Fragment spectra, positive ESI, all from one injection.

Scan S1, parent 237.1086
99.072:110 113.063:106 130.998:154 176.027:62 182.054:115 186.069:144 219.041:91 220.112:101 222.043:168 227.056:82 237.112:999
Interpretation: Tentative composition C11H18NaO4+. This ion alone may not settle the call. tR 3.8 min.

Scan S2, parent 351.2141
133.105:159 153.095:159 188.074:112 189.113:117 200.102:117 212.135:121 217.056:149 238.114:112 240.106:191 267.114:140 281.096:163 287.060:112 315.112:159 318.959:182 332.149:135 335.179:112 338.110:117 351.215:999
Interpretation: Tentative composition C20H31O5+. A better scan would help confirm this. Some main peaks are unassigned, so the spectrum may be mixed. tR 3.8 min.

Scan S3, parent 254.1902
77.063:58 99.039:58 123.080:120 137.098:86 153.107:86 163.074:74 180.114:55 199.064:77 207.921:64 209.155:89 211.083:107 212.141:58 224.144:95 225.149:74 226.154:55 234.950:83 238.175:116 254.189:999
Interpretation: Tentative composition C18H24N+. A better scan would help confirm this. tR 3.8 min.

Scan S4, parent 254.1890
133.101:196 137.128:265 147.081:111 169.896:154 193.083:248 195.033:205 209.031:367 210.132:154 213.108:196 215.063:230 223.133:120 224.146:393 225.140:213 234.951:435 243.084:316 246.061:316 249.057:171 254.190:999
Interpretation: Tentative composition C18H24N+. A better scan would help confirm this. Some main peaks are unassigned, so the spectrum may be mixed. tR 3.9 min.

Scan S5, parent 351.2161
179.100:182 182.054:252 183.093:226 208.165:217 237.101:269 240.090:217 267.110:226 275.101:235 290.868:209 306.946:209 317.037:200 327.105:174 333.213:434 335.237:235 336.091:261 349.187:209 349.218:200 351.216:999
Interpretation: Tentative composition C20H31O5+. A better scan would help confirm this. Some main peaks are unassigned, so the spectrum may be mixed. tR 3.9 min.

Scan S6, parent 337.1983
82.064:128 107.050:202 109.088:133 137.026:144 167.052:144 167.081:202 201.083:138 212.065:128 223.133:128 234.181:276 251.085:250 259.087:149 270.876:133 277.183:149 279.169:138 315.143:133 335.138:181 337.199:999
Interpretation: Tentative composition C15H25N6O3+. A better scan would help confirm this. tR 4.0 min.

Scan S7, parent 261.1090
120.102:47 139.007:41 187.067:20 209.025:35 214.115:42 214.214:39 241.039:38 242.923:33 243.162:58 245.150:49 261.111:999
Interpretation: Ion formula C13H18NaO4+; adduct and structure open. This ion alone may not settle the call. tR 4.0 min.

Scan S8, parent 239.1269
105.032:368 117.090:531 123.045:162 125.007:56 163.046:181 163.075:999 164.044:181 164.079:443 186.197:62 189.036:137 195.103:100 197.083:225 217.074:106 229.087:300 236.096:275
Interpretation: Tentative composition C13H19O4+. tR 4.1 min.
Structure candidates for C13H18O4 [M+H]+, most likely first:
46% 1-(2-hydroxypropoxy)propan-2-yl benzoate, CC(O)COCC(C)OC(=O)c1ccccc1
4% 1-(1-hydroxypropan-2-yloxy)propan-2-yl benzoate, CC(CO)OCC(C)OC(=O)c1ccccc1
50% not listed
Assigned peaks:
105.032 C7H5O+ (C6H14O3 lost)
117.090 C6H13O2+ (C7H6O2 lost)
123.045 C7H7O2+ (C6H12O2 lost)
163.075 C10H11O2+ (C3H8O2 lost)
195.103 C11H15O3+ (C2H4O lost)
197.083 C10H13O4+ (C3H6 lost)

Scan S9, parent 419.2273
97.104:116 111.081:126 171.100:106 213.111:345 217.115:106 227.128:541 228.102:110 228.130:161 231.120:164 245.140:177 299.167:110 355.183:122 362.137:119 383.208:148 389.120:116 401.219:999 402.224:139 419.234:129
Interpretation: Tentative composition C20H35O9+. tR 4.1 min.
Assigned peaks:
111.081 C7H11O+
171.100 C9H15O3+
213.111 C11H17O4+
227.128 C12H19O4+ (C8H16O5 lost)
245.140 C12H21O5+ (C8H14O4 lost)
383.208 C20H31O7+ (2 H2O lost)
401.219 C20H33O8+ (H2O lost)

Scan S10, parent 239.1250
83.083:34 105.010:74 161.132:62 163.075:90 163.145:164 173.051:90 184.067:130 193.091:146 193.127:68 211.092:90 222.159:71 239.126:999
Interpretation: Tentative composition C13H19O4+. A better scan would help confirm this. tR 4.2 min.

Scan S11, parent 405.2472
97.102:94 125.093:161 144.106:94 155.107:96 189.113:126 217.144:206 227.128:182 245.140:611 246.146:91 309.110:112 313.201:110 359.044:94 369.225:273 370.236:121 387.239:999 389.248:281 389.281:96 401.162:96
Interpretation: Tentative composition C20H37O8+. tR 4.2 min.
Assigned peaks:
97.102 C7H13+
155.107 C9H15O2+
189.113 C9H17O4+
217.144 C11H21O4+ (C9H16O4 lost)
227.128 C12H19O4+ (C8H18O4 lost)
245.140 C12H21O5+ (C8H16O3 lost)
313.201 C17H29O5+ (C3H8O3 lost)
369.225 C20H33O6+ (2 H2O lost)
387.239 C20H35O7+ (H2O lost)

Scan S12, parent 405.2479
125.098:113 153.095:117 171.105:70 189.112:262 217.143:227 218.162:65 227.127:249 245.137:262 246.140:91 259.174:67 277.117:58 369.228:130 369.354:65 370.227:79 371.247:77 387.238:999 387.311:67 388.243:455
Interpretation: Tentative composition C20H37O8+. tR 4.2 min.
Assigned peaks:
125.098 C8H13O+
189.112 C9H17O4+
217.143 C11H21O4+ (C9H16O4 lost)
227.127 C12H19O4+ (C8H18O4 lost)
245.137 C12H21O5+ (C8H16O3 lost)
369.228 C20H33O6+ (2 H2O lost)
387.238 C20H35O7+ (H2O lost)

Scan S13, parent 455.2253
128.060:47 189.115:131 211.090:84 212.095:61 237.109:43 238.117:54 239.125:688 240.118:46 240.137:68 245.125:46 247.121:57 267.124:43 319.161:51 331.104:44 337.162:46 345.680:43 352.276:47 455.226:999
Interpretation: Tentative composition C21H36NaO9+. tR 4.3 min.
Assigned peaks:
237.109 C11H18NaO4+
239.125 C11H20NaO4+
267.124 C14H19O5+ (C7H17NaO4 lost)
455.226 precursor

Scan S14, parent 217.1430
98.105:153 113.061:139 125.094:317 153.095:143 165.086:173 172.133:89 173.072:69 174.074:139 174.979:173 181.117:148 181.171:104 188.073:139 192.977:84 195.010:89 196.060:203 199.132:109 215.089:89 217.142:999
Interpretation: Ion formula C11H21O4+; adduct and structure open. A better scan would help confirm this. tR 4.3 min.

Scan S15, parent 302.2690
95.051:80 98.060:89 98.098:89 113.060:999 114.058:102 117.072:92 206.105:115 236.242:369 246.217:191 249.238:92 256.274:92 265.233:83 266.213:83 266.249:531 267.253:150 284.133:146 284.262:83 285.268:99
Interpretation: Tentative composition C17H36NO3+. A better scan would help confirm this. tR 4.6 min.
Assigned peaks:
95.051 C6H7O+
98.060 C5H8NO+
98.098 C6H12N+
113.060 C6H9O2+ (C11H27NO lost)
266.249 C17H32NO+ (2 H2O lost)
284.262 C17H34NO2+ (H2O lost)

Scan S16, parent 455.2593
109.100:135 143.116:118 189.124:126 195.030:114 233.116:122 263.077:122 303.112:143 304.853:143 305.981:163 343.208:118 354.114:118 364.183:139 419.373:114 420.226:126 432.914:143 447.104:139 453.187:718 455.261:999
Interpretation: Precursor loses H2O + NH3 to 420.226. tR 5.1 min.

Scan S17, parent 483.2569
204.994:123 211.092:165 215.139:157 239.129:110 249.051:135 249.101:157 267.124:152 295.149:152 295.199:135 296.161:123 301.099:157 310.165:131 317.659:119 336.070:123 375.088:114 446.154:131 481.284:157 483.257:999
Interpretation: Tentative composition C23H40NaO9+. This ion alone may not settle the call. tR 5.2 min.

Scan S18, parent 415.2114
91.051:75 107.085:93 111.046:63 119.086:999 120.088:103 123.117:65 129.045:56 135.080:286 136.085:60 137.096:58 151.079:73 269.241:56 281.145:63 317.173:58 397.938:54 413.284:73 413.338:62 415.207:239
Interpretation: Likely formula C24H30O6 ([M+H]+, ion C24H31O6+). A better scan would help confirm this. tR 5.2 min.
Assigned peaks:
107.085 C8H11+
111.046 C6H7O2+
119.086 C9H11+
123.117 C9H15+
135.080 C9H11O+
137.096 C9H13O+
317.173 C19H25O4+ (C5H6O2 lost)
415.207 precursor

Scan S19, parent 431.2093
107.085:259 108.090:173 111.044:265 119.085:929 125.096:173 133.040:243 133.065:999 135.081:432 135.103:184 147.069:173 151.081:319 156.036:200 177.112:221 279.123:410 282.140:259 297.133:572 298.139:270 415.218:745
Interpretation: Ion formula C24H31O7+; adduct and structure open. A better scan would help confirm this. tR 5.2 min.
Assigned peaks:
107.085 C8H11+
111.044 C6H7O2+
119.085 C9H11+
125.096 C8H13O+
133.065 C9H9O+
135.081 C9H11O+
135.103 C6H15O3+
279.123 C15H19O5+ (C9H12O2 lost)
297.133 C15H21O6+ (C9H10O lost)

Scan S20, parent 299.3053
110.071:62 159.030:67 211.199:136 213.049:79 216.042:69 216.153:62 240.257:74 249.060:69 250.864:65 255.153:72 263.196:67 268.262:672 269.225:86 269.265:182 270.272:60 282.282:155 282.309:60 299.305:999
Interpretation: Likely formula C18H38N2O ([M+H]+, ion C18H39N2O+). tR 5.2 min.
Structure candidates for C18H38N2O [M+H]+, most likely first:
4% N-(4-aminobutyl)tetradecanamide, CCCCCCCCCCCCCC(=O)NCCCCN
3% N-[3-(methylamino)propyl]tetradecanamide, CCCCCCCCCCCCCC(=O)NCCCNC
3% CCCCCCCCCCCCC(=O)NCCCCCN (in silico)
90% not listed
Assigned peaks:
268.262 C17H34NO+ (CH5N lost)
282.282 C18H36NO+ (NH3 lost)
299.305 precursor

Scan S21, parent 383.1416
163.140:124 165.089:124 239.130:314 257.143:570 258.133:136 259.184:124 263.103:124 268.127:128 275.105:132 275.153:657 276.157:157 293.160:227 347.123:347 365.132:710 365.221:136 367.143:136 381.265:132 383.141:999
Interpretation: Formula candidates: C17H23N2O8+ (score 0.18, explains 76%). Precursor loses H2O to 365.132, 2 H2O to 347.123. tR 5.3 min.

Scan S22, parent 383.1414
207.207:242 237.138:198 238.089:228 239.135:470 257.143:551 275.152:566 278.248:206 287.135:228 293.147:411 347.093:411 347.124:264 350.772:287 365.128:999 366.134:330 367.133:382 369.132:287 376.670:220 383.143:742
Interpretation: Precursor loses H2O to 365.128. tR 5.4 min.

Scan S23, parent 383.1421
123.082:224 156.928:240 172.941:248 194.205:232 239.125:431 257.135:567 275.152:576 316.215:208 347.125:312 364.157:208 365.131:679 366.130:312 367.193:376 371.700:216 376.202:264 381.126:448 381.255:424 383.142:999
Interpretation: Formula candidates: C17H23N2O8+ (score 0.31, explains 42%). Precursor loses H2O to 365.131. tR 5.4 min.

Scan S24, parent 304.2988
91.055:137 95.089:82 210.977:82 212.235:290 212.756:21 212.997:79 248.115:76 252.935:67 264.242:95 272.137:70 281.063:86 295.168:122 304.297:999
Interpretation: Tentatively Benzododecinium, CCCCCCCCCCCC[N+](C)(C)Cc1ccccc1 or a related isomer (C21H38N, [M]+). tR 5.7 min.

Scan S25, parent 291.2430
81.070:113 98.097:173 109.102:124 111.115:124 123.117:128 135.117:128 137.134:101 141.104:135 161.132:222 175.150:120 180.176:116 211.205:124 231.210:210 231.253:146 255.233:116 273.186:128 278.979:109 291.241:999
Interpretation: Likely formula C18H30N2O ([M+H]+, ion C18H31N2O+). A better scan would help confirm this. tR 5.7 min.
Assigned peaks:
81.070 C6H9+
98.097 C6H12N+ (C12H19NO lost)
109.102 C8H13+ (C10H18N2O lost)
123.117 C9H15+ (C9H16N2O lost)
135.117 C10H15+ (C8H16N2O lost)
137.134 C10H17+ (C8H14N2O lost)
141.104 C7H13N2O+ (C11H18 lost)
161.132 C12H17+ (C6H14N2O lost)
175.150 C13H19+ (C5H12N2O lost)
180.176 C12H22N+ (C6H9NO lost)
211.205 C14H27O+ (C4H4N2 lost)
231.210 C17H27+ (CH4N2O lost)
291.241 precursor

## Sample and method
Organism or sample type: Homo sapiens
MS platform: maXis
Material: skin swab, lower back
Time: Week 7
Clinical group: healthy
Method: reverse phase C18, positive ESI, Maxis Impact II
Data set: Lululemon clothes study
